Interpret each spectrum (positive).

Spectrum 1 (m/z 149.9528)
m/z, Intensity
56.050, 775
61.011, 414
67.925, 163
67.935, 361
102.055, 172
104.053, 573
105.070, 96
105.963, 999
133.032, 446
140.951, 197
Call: Likely inorganic or metal-containing ion. This scan alone may not settle the call. (p = 0.78). Observed at 5.8 min.

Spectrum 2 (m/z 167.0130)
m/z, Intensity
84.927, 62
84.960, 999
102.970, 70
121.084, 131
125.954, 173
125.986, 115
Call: Likely inorganic or metal-containing ion. (p = 0.80). Observed at 5.8 min.

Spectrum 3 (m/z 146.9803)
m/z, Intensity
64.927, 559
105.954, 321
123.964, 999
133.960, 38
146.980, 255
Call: Likely inorganic or metal-containing ion. (p = 0.80). Observed at 5.6 min.

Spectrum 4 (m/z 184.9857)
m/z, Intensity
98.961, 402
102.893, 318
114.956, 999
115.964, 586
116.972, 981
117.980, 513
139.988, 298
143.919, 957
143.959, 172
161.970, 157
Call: Likely inorganic or metal-containing ion. (p = 0.80). Observed at 5.8 min.

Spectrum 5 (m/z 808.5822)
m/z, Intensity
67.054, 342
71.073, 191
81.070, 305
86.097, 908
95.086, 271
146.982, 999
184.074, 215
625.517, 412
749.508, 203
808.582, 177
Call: C44H84NNaO8P+; most likely C44H84NO8P as [M+Na]+. No structure assigned. (p = 0.75). Observed at 5.6 min.
Peak formulas, by exact mass: m/z 808.582 C44H84NNaO8P+ (precursor) | m/z 749.508 C41H75NaO8P+ loss of C3H9N | m/z 146.982 C2H5NaO4P+ | m/z 95.086 C7H11+ | m/z 86.097 C5H12N+ | m/z 81.070 C6H9+ | m/z 67.054 C5H7+

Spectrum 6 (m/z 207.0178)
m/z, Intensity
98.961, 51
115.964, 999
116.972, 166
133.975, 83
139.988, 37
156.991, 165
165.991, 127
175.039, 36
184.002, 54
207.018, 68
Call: Likely inorganic or metal-containing ion. (p = 0.80). Observed at 5.8 min.

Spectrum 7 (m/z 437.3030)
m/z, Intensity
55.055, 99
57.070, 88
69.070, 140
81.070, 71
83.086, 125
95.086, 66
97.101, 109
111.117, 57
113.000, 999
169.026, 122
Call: C22H46O6P+; most likely C22H45O6P as [M+H]+. No structure assigned. (p = 0.82). Observed at 5.7 min.
Chance of each structure for C22H45O6P [M+H]+: CCCCCCCCC=CCCCCCCCCOCC(O)COP(=O)(O)OC (in silico) (0.18) | not listed (0.82)
Peak formulas, by exact mass: m/z 169.026 C4H10O5P+ | m/z 113.000 CH6O4P+ | m/z 111.117 C8H15+ | m/z 97.101 C7H13+ | m/z 95.086 C7H11+ | m/z 83.086 C6H11+ | m/z 81.070 C6H9+ | m/z 69.070 C5H9+ | m/z 57.070 C4H9+ | m/z 55.055 C4H7+

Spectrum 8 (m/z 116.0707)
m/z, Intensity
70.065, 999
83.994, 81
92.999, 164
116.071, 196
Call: [M+H]+ of C5H9NO2, probably Proline, O=C(O)C1CCCN1. (p = 0.74). Observed at 5.9 min.
Chance of each structure for C5H9NO2 [M+H]+: Proline, O=C(O)C1CCCN1 (0.74) | 2-(prop-1-enylamino)acetic acid, CC=CNCC(=O)O (0.05) | 2-iminopentanoic acid, CCCC(=N)C(=O)O (0.04) | not listed (0.17)
Peak formulas, by exact mass: m/z 116.071 C5H10NO2+ (precursor) | m/z 70.065 C4H8N+ pyrrolinium (proline/pyrrolidine immonium)

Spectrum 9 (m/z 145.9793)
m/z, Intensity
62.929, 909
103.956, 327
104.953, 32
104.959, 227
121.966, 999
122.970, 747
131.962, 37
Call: Likely inorganic or metal-containing ion. (p = 0.80). Observed at 5.6 min.

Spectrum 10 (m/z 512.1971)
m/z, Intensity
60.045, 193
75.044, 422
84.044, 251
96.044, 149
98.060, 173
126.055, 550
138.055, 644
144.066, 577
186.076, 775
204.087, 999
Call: [M+H-H2O]+ of C20H35NO15; a weak lead is globo-H, CC(=O)NC1C(O)OC(CO)C(O)C1OC1OC(CO)C(O)C(O)C1OC1OC(C)C(O)C(O)C1O or something close to it. (p = 0.51). Observed at 5.7 min.
Chance of each structure for C20H35NO15 [M+H-H2O]+: Glycan Le-X Trisaccharide, CC(=O)NC1C(O)OC(CO)C(OC2OC(CO)C(O)C(O)C2O)C1OC1OC(C)C(O)C(O)C1O (0.12) | globo-H, CC(=O)NC1C(O)OC(CO)C(O)C1OC1OC(CO)C(O)C(O)C1OC1OC(C)C(O)C(O)C1O (0.06) | Glycan Le-A Trisaccharide, CC(=O)NC1C(O)OC(CO)C(OC2OC(C)C(O)C(O)C2O)C1OC1OC(CO)C(O)C(O)C1O (0.03) | Glycan A-Trisaccharide, CC(=O)NC1C(OC2C(O)C(CO)OC(O)C2OC2OC(C)C(O)C(O)C2O)OC(CO)C(O)C1O (0.03) | not listed (0.76)
Peak formulas, by exact mass: m/z 204.087 C8H14NO5+ | m/z 186.076 C8H12NO4+ | m/z 144.066 C6H10NO3+ | m/z 138.055 C7H8NO2+ | m/z 126.055 C6H8NO2+ | m/z 98.060 C5H8NO+ | m/z 96.044 C5H6NO+ | m/z 84.044 C4H6NO+ | m/z 75.044 C3H7O2+ | m/z 60.045 C2H6NO+

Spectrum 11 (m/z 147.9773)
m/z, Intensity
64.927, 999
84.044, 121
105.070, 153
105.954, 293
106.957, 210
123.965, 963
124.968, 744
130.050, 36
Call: Likely inorganic or metal-containing ion. (p = 0.80). Observed at 5.6 min.

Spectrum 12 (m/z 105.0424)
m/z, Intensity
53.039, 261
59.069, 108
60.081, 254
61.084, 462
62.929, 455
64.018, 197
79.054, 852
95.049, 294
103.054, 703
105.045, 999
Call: Best ion formula, uncertain: C4H6N2Na+. This ion alone may not settle the call. Observed at 5.6 min.

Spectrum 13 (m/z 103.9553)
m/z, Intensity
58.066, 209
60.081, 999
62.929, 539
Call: No confident formula. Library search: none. Observed at 5.6 min.

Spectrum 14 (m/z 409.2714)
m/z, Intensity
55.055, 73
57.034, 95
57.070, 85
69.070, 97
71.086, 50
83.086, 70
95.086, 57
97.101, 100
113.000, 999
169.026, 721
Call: C20H42O6P+; most likely C20H41O6P as [M+H]+. No structure assigned. (p = 0.90). Observed at 5.7 min.
Chance of each structure for C20H41O6P [M+H]+: CCCCCCCCCCCCCCCC1OCC(COP(=O)(O)OC)O1 (in silico) (0.19) | not listed (0.81)
Peak formulas, by exact mass: m/z 169.026 C4H10O5P+ | m/z 113.000 CH6O4P+ | m/z 97.101 C7H13+ | m/z 95.086 C7H11+ | m/z 83.086 C6H11+ | m/z 71.086 C5H11+ | m/z 69.070 C5H9+ | m/z 57.070 C4H9+ | m/z 57.034 C3H5O+ | m/z 55.055 C4H7+

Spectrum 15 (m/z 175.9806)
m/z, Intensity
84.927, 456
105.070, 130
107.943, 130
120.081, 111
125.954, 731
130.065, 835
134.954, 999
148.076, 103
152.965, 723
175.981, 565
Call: Likely inorganic or metal-containing ion. (p = 0.80). Observed at 5.8 min.

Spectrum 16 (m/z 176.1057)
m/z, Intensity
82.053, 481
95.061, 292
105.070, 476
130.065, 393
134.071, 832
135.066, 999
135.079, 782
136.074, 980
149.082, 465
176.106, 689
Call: Fragments with one fitting formula: 135.066 C6H7N4+, 134.071 C7H8N3+, 130.065 C9H8N+, 105.070 C8H9+. Often a marker: 130.065 (indole methylene); isomers are possible. No confident formula. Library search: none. Observed at 5.5 min.

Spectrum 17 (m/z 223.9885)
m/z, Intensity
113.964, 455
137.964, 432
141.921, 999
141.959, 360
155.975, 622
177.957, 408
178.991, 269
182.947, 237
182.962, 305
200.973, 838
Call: Likely inorganic or metal-containing ion. (p = 0.80). Observed at 5.8 min.

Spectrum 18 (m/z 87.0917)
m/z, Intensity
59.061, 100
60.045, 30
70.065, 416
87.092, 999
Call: Tentatively Piperazine, C1CNCCN1 (C4H10N2, [M+H]+). (p = 0.56). Observed at 5.5 min.
Chance of each structure for C4H10N2 [M+H]+: Piperazine, C1CNCCN1 (0.56) | pyrrolidin-3-amine, NC1CCNC1 (0.04) | not listed (0.40)
Peak formulas, by exact mass: m/z 87.092 C4H11N2+ (precursor) | m/z 70.065 C4H8N+ loss of NH3 | m/z 59.061 C2H7N2+ loss of C2H4

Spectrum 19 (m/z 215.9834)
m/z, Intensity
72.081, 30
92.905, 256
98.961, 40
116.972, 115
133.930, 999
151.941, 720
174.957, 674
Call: Likely inorganic or metal-containing ion. (p = 0.80). Observed at 5.7 min.

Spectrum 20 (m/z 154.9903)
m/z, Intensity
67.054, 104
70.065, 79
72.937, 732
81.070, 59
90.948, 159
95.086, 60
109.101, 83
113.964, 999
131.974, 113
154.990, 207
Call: Reads as iron adduct ion (FeC4H7N2O+). (p = 0.94). Observed at 5.7 min.

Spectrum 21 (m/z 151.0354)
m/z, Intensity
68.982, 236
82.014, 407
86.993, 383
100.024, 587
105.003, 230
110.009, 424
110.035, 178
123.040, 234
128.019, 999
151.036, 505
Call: Reads as magnesium adduct ion (MgC5H7N2O2+). (p = 0.80). Observed at 5.7 min.

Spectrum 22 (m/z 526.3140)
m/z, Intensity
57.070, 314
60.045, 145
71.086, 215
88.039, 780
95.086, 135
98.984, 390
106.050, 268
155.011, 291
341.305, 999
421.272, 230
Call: A weak lead: LPS 18:0, C24H48NO9P, [M+H]+. (p = 0.70). Observed at 5.7 min.
Peak formulas, by exact mass: m/z 421.272 C21H42O6P+ | m/z 341.305 C21H41O3+ | m/z 155.011 C3H8O5P+ | m/z 106.050 C3H8NO3+ | m/z 98.984 H4O4P+ | m/z 95.086 C7H11+ | m/z 88.039 C3H6NO2+ | m/z 71.086 C5H11+ | m/z 60.045 C2H6NO+ | m/z 57.070 C4H9+

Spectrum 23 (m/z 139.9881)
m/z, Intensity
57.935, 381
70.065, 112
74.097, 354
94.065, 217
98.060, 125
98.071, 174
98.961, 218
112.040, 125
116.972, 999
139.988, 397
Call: Likely inorganic or metal-containing ion. This scan alone may not settle the call. (p = 0.78). Observed at 5.7 min.

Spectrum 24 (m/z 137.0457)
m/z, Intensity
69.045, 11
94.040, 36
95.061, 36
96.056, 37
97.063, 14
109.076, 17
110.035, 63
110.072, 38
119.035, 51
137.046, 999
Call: Tentatively Hypoxanthine, Oc1ncnc2nc[nH]c12 (C5H4N4O, [M+H]+). Observed at 5.6 min.

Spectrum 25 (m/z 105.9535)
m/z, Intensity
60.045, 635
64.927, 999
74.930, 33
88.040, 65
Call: No confident formula. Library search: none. Observed at 5.6 min.

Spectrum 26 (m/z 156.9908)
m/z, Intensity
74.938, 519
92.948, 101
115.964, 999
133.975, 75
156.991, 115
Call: Likely inorganic or metal-containing ion. (p = 0.80). Observed at 5.8 min.

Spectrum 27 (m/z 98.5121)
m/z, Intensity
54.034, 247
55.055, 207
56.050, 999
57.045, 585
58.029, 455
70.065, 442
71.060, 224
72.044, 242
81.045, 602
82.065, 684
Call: No confident formula. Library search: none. Observed at 5.6 min.

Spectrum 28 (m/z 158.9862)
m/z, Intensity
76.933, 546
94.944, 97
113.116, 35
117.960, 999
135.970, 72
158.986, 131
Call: Likely inorganic or metal-containing ion. (p = 0.80). Observed at 5.8 min.

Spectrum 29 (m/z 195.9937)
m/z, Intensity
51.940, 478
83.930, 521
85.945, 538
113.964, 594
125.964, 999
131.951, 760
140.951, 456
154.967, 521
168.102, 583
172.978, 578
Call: Likely inorganic or metal-containing ion. (p = 0.80). Observed at 5.8 min.

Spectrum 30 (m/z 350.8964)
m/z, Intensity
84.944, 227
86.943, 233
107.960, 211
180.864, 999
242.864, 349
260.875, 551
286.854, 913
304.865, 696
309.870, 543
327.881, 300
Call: Likely inorganic or metal-containing ion. (p = 0.80). Observed at 5.8 min.

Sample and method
Species: Mus musculus
MS platform: Q Exactive
This injection: material: colon contents; time: 12 days post infection; treatment: Trypanosoma cruzi infection; method: reverse phase C8, positive ESI, Q Exactive Plus, ddMS2
Data set: Mice GIMap Large-Intestine Positive
